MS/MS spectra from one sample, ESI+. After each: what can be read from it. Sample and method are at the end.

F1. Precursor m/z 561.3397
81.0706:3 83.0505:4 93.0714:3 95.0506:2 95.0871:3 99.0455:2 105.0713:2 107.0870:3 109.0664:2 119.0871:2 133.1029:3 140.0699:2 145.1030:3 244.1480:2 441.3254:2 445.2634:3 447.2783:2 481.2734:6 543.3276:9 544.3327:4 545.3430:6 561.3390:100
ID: Fragments with one fitting formula: 81.0706 C6H9+. It comes off at 245 s.

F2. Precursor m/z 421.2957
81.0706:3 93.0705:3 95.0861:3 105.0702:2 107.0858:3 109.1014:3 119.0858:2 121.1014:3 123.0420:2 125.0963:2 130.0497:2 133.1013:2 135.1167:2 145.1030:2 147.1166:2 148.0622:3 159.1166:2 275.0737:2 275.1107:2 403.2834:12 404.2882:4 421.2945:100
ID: Fragments with one fitting formula: 130.0497 C5H8NO3+, 119.0858 C9H11+, 109.1014 C8H13+, 107.0858 C8H11+, 105.0702 C8H9+, 95.0861 C7H11+, 93.0705 C7H9+, 81.0706 C6H9+. It comes off at 246 s.

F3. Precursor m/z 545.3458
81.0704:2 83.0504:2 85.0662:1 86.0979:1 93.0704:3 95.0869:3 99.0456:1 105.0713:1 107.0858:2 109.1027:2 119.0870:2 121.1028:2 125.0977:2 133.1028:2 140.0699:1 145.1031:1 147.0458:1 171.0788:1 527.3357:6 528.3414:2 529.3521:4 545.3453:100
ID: Neutral losses: H2O to 527.3357. Fragments with one fitting formula: 107.0858 C8H11+, 93.0704 C7H9+, 81.0704 C6H9+. It comes off at 244 s.

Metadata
Organism listed for the study: Homo sapiens
Instrument: Q Exactive
Preparation in this study: Soil swab extracts analysed by LC-MS/MS on a Q Exactive; injection blanks and an extraction blank included.
Study design: Soil collected beneath the left hip of two human corpses in a forensic decomposition study was sampled at multiple time points after placement. The design follows soil metabolite changes over days of decomposition, including before and after rupture.
Setting: pine forest
Treatment: corpse decomposition
Material: soil beneath corpse left hip
Time: 10 days since placement
Health: post rupture
Dataset: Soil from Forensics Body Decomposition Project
